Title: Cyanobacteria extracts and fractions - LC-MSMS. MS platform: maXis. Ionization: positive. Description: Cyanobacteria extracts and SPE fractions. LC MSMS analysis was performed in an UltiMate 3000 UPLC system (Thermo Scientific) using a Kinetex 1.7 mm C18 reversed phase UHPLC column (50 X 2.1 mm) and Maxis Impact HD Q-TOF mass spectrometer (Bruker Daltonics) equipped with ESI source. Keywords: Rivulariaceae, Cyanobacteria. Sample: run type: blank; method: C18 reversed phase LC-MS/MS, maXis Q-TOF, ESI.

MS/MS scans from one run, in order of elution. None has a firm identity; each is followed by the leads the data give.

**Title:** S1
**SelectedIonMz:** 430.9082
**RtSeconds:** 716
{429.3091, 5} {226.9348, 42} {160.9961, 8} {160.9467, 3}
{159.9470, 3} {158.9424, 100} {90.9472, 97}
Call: Reads as inorganic or metal-containing ion.

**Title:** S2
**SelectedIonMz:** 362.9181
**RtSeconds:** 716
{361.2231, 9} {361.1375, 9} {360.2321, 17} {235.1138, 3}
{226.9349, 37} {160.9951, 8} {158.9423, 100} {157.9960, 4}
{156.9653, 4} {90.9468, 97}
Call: Reads as inorganic or metal-containing ion.

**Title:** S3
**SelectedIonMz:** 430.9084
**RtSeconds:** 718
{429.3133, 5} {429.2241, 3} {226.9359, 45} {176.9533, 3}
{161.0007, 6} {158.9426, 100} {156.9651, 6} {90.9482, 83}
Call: Reads as inorganic or metal-containing ion.

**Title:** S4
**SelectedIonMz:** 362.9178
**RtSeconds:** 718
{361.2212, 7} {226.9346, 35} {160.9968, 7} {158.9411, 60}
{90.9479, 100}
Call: Reads as inorganic or metal-containing ion.

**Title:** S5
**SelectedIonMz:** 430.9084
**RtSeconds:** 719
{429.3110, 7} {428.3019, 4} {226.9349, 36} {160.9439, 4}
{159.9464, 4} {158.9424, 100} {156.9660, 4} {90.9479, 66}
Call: Reads as inorganic or metal-containing ion.

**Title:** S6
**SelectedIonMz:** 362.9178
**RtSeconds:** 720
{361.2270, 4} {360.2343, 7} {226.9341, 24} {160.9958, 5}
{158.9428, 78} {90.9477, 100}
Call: Reads as inorganic or metal-containing ion.

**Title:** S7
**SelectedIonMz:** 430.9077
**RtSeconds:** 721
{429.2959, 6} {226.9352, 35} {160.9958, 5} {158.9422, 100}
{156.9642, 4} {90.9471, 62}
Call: Reads as inorganic or metal-containing ion.

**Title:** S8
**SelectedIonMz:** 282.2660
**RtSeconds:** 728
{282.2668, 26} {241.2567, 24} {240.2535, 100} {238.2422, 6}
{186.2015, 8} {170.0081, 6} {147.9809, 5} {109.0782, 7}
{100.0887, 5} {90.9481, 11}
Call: Neutral losses: C2H2O to 240.2535.

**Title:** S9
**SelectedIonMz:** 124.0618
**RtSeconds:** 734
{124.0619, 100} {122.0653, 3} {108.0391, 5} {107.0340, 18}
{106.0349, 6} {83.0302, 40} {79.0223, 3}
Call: Ion formula probably C4H6N5+. May be an in-source fragment.

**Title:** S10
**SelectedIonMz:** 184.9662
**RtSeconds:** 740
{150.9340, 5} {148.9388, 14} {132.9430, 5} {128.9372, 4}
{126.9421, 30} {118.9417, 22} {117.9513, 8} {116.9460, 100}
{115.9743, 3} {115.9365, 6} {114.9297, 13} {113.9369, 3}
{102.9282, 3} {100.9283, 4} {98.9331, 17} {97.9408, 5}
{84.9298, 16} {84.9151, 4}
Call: Reads as inorganic or metal-containing ion.

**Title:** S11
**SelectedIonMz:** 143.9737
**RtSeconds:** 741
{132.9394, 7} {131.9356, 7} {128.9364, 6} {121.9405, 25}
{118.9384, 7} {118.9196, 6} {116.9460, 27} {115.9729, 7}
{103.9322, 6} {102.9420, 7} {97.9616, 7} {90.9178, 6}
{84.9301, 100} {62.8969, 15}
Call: Reads as inorganic or metal-containing ion.

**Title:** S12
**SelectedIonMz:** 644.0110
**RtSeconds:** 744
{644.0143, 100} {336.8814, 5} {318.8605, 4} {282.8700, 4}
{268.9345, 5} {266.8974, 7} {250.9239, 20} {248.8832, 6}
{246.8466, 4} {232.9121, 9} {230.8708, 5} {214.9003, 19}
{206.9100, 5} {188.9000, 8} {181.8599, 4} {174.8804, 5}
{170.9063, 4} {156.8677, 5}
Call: Reads as inorganic or metal-containing ion.

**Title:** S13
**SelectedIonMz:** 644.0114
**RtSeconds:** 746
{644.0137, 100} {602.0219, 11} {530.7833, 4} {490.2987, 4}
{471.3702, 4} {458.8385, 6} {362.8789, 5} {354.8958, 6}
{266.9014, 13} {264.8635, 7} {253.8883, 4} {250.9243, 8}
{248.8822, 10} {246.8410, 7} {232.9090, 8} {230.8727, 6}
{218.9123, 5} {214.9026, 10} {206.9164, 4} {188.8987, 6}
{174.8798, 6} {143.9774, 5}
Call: Reads as inorganic or metal-containing ion. A better scan would help confirm this.
